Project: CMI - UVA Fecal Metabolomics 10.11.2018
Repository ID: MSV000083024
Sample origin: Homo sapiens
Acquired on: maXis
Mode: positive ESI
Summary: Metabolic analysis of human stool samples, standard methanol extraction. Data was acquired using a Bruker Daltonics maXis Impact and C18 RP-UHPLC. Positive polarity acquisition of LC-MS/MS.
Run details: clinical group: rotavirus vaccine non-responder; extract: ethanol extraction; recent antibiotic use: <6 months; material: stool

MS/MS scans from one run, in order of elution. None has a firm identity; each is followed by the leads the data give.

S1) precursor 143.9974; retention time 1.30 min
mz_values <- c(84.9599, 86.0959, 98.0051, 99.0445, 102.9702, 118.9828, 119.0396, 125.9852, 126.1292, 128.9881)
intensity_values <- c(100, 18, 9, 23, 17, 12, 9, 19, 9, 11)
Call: No confident formula. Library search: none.

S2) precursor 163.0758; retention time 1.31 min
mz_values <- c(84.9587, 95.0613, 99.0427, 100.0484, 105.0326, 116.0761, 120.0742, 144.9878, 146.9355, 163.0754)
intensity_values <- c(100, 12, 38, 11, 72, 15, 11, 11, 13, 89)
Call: Composition C10H11O2+; not identified further. This scan alone may not settle the call.

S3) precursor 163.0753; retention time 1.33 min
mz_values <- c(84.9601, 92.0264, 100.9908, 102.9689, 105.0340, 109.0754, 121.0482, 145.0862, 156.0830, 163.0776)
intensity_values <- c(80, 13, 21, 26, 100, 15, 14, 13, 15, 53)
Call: Fragments with one fitting formula: 109.0754 C6H9N2+. No confident formula. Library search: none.

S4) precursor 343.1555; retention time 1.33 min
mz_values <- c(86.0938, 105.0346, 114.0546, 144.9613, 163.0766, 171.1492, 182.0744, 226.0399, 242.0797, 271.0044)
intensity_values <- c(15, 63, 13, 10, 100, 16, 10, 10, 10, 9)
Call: Composition C20H23O5+; not identified further. This scan alone may not settle the call.

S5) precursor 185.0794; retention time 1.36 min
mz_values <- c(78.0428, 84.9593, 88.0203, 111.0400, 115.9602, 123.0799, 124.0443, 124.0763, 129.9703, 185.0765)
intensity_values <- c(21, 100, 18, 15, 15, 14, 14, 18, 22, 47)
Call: No confident formula. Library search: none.

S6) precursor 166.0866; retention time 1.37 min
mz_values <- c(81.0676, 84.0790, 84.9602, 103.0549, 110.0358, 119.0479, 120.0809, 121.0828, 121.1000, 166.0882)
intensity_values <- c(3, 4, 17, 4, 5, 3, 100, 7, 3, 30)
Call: Mass differences fit CH2O2 to 120.0809. Composition C9H12NO2+; not identified further. This scan alone may not settle the call.
Candidates, with the chance of each: Cinnamic acid, O=C(O)C=Cc1ccccc1 as [M+NH4]+ 0.30; Phenylalanine, NC(Cc1ccccc1)C(=O)O as [M+H]+ 0.11; something else 0.59

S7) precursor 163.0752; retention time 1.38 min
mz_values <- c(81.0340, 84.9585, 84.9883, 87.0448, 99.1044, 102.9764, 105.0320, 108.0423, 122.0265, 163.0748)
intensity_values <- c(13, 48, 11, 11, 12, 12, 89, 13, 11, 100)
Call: Composition C10H11O2+; not identified further. This scan alone may not settle the call.

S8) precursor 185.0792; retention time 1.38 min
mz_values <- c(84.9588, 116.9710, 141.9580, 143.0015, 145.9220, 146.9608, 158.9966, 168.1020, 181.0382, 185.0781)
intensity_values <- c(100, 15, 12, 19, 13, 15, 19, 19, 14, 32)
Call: No confident formula. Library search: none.

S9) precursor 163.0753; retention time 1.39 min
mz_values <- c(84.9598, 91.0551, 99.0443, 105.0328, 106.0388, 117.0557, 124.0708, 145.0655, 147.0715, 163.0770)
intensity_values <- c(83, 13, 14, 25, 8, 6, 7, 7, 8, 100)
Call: Composition C10H11O2+; not identified further. This scan alone may not settle the call.

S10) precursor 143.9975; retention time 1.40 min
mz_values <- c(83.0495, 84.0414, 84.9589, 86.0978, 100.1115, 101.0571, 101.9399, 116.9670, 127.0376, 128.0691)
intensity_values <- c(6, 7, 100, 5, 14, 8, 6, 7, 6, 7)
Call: No confident formula. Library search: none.

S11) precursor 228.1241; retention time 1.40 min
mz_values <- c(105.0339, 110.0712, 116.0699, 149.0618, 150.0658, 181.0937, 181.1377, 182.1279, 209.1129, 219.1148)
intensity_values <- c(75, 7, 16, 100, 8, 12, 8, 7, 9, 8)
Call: Composition C11H18NO4+; not identified further. This scan alone may not settle the call. Much of the strong signal is not assigned to this ion.

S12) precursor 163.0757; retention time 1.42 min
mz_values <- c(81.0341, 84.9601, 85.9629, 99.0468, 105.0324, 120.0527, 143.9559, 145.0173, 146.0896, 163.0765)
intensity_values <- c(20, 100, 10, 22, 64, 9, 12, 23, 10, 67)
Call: Likely formula C10H10O2 ([M+H]+, ion C10H11O2+).

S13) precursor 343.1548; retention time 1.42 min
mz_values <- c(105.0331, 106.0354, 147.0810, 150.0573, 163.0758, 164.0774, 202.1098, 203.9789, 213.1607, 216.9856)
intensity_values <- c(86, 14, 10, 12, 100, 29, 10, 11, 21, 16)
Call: Likely Di(propylene glycol) dibenzoate, CC(COCC(C)OC(=O)c1ccccc1)OC(=O)c1ccccc1 or a close isomer (C20H22O5, [M+H]+).
Candidates for C20H22O5 [M+H]+, with the chance of each: Di(propylene glycol) dibenzoate, CC(COCC(C)OC(=O)c1ccccc1)OC(=O)c1ccccc1 0.38; 2-(2-benzoyloxypropoxy)propyl benzoate, CC(COC(=O)c1ccccc1)OCC(C)OC(=O)c1ccccc1 0.24; 3-(3-benzoyloxypropoxy)propyl benzoate, O=C(OCCCOCCCOC(=O)c1ccccc1)c1ccccc1 0.11; 3-(2-benzoyloxypropoxy)propyl benzoate, CC(COCCCOC(=O)c1ccccc1)OC(=O)c1ccccc1 0.03; something else 0.24

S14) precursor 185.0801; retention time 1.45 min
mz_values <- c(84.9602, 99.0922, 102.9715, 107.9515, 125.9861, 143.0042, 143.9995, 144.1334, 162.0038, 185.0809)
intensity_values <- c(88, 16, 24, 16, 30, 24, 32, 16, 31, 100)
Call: No confident formula. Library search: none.

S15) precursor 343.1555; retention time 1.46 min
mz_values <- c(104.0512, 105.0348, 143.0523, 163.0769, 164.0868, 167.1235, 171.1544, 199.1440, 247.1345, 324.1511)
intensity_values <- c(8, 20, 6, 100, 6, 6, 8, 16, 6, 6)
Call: Ion formula probably C20H23O5+.

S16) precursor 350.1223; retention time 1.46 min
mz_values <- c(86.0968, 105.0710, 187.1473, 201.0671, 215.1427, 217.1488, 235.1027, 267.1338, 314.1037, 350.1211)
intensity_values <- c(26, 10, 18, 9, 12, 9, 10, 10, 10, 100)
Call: Composition C15H21NNaO7+; not identified further. Another ion of the same compound would help confirm this.

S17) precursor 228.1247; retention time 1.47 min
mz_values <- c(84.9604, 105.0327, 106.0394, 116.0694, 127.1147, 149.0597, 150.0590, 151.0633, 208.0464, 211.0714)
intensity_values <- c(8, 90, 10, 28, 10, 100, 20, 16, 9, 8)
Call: Likely 2-(2-Hydroxyethoxy)ethyl benzoate, O=C(OCCOCCO)c1ccccc1 (C11H14O4, [M+NH4]+). Likely class: Benzene and substituted derivatives. This scan alone may not settle the call.
Candidates for C11H14O4 [M+NH4]+, with the chance of each: 2-(2-Hydroxyethoxy)ethyl benzoate, O=C(OCCOCCO)c1ccccc1 0.78; something else 0.22

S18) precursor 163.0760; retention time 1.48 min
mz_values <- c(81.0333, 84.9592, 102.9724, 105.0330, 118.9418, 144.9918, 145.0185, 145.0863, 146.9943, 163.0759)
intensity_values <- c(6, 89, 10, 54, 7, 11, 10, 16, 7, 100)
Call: Fragments: 105.0330 C7H5O+, 81.0333 C5H5O+. Ion formula probably C10H11O2+.

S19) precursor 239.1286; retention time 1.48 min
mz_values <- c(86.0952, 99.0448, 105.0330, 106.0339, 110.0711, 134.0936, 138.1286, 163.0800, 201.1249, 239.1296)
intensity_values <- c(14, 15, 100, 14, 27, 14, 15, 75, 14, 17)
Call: Fragments with one fitting formula: 110.0711 C5H8N3+, 99.0448 C5H7O2+. No confident formula. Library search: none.

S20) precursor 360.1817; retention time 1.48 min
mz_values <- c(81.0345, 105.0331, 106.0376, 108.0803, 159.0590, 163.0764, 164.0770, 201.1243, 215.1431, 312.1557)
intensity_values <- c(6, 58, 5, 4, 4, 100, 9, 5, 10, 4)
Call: Composition C20H26NO5+; not identified further. This scan alone may not settle the call.

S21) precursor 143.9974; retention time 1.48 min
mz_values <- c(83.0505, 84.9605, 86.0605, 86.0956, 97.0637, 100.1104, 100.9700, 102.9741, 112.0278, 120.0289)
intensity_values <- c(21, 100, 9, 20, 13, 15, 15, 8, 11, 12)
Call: No confident formula. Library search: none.

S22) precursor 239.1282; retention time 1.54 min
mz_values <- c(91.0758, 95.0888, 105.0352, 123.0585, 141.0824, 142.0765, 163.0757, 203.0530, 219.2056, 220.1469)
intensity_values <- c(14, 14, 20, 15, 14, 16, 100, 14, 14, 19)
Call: Ion formula probably C13H19O4+. Much of the strong signal is not assigned to this ion.

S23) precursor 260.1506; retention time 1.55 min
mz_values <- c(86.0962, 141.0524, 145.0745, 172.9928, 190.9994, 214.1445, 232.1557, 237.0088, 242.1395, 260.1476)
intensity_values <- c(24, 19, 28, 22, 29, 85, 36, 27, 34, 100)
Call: Mass differences fit H2O to 242.1395, CO to 232.1557, CH2O2 to 214.1445. Fragments with one fitting formula: 86.0962 C5H12N+. No confident formula. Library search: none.

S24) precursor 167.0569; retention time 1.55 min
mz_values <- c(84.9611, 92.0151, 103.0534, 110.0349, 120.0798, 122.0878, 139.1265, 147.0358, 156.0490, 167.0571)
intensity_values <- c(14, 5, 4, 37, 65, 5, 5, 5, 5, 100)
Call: Composition C6H7N4O2+; not identified further.

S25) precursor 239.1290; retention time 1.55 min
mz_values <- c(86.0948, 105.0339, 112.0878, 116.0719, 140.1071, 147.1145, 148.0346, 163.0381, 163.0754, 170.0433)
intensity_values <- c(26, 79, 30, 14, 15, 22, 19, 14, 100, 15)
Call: No confident formula. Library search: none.

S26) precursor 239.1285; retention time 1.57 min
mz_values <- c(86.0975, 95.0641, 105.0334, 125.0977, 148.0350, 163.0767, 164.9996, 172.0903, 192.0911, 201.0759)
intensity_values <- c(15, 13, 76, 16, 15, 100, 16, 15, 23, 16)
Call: No confident formula. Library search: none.

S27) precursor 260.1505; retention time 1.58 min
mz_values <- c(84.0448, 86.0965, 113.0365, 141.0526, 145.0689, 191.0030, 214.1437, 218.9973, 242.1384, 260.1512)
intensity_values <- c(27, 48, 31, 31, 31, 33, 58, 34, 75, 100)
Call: Mass differences fit CH2O2 to 214.1437. Fragments with one fitting formula: 86.0965 C5H12N+, 84.0448 C4H6NO+. Tentative formulas, best first: C12H22NO5+, score 0.83. Top candidate: [M+H]+ of C12H21NO5. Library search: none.

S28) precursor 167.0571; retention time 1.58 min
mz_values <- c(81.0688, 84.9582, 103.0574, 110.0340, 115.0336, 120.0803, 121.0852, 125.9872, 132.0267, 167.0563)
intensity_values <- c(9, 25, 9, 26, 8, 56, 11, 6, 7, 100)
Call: Composition C6H7N4O2+; not identified further. This scan alone may not settle the call.

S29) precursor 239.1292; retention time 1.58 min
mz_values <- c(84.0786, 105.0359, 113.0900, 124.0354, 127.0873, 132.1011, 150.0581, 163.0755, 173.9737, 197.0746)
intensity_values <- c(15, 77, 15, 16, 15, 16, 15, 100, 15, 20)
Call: Ion formula probably C13H19O4+. This scan alone may not settle the call. Much of the strong signal is not assigned to this ion.

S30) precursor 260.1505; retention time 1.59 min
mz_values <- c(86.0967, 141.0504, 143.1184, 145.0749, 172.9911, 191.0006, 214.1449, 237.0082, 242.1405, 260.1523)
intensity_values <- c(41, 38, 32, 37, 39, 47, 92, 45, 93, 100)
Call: Mass differences fit H2O to 242.1405, CH2O2 to 214.1449. Fragments with one fitting formula: 143.1184 C7H15N2O+, 86.0967 C5H12N+. No confident formula. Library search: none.

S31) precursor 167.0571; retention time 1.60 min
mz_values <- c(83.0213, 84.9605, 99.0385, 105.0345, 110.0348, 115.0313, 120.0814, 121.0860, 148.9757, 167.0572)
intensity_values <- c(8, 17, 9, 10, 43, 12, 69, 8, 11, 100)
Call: Composition C6H7N4O2+; not identified further. This scan alone may not settle the call.

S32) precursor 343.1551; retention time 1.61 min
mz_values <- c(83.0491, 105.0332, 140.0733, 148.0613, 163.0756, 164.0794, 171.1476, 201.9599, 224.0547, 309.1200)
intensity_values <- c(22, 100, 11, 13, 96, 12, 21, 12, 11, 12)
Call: Fragments with one fitting formula: 83.0491 C5H7O+. No confident formula. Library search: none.

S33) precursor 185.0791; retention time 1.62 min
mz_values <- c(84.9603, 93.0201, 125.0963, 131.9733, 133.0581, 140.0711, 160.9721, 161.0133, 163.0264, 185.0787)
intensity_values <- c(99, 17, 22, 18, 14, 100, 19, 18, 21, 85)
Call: Fragments with one fitting formula: 140.0711 C7H10NO2+, 125.0963 C8H13O+. No confident formula. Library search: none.

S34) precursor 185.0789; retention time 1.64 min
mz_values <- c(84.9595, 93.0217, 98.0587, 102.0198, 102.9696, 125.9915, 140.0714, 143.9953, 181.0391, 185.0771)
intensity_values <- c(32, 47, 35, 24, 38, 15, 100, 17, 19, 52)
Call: Fragments with one fitting formula: 140.0714 C7H10NO2+. No confident formula. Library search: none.
